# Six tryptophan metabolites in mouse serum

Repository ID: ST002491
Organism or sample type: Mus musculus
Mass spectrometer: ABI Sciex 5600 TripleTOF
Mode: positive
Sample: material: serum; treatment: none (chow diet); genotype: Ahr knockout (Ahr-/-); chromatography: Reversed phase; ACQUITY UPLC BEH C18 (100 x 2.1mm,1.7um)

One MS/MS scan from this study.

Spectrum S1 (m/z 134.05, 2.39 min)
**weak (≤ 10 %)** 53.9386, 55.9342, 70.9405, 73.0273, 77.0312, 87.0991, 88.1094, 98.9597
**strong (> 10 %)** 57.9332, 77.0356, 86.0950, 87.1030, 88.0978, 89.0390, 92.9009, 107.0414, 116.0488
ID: Reads as inorganic or metal-containing ion. A better scan would help confirm this. Estimated probability 0.78.
